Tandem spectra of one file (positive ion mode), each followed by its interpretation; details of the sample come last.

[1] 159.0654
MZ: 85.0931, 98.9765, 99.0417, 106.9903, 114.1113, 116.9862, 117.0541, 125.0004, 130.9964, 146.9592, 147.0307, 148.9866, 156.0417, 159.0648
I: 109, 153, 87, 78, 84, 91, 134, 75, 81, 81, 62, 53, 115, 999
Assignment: Ion formula probably C7H11O4+. This spectrum alone may not be enough to confirm it. Retention 159 s.

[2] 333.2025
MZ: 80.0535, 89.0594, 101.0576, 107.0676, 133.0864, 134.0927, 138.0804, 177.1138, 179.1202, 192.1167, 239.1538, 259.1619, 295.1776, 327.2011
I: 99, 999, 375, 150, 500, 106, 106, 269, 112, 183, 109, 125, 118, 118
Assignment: Small ions: 133.0864 C6H13O3+, 89.0594 C4H9O2+. Often a marker: 133.0864 (polyethylene glycol unit), 89.0594 (polyethylene glycol unit); isomers are possible. Retention 166 s.

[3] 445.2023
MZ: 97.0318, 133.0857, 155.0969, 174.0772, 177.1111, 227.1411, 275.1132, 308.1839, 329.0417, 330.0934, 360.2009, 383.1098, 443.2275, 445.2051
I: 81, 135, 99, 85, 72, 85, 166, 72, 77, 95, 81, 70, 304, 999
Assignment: Small ions: 174.0772 C8H8N5+, 133.0857 C6H13O3+. Often a marker: 133.0857 (polyethylene glycol unit); isomers are possible. Retention 214 s.

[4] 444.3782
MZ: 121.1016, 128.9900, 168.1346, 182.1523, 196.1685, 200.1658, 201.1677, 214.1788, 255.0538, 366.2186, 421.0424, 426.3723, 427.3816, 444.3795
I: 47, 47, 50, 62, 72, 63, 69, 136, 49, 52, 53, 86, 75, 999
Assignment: Small ions: 121.1016 C9H13+. Retention 232 s.

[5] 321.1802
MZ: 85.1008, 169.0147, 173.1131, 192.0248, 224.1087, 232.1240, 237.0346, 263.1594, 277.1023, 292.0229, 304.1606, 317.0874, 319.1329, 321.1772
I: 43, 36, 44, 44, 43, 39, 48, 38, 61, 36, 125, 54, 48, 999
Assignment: Small ions: 85.1008 C6H13+. Retention 245 s.

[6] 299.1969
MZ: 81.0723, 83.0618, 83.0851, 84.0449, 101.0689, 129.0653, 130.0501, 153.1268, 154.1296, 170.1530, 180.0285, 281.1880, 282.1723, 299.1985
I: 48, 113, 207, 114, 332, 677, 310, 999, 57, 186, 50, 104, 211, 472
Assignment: C15H27N2O4+; most likely C15H26N2O4 as [M+H]+. No structure assigned. (p = 0.77). Retention 247 s.
Peaks:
  299.1985: precursor
  170.1530: C10H20NO+
  153.1268: C10H17O+
  130.0501: C5H8NO3+
  129.0653: C5H9N2O2+
  84.0449: C4H6NO+
  83.0851: C6H11+

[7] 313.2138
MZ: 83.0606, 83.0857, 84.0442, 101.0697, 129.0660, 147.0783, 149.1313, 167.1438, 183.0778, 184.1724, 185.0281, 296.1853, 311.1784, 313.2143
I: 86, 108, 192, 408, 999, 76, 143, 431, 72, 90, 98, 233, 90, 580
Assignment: Small ions: 129.0660 C5H9N2O2+, 84.0442 C4H6NO+, 83.0857 C6H11+, 83.0606 C4H7N2+. Often a marker: 84.0442 (glutamate or glutamine fragment); isomers are possible. Retention 263 s.

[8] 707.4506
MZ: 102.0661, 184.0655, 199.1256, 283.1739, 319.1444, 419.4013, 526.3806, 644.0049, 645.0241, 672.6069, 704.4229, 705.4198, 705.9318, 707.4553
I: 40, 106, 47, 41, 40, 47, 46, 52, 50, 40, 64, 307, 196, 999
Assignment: Small ions: 102.0661 C3H8N3O+. Retention 366 s.
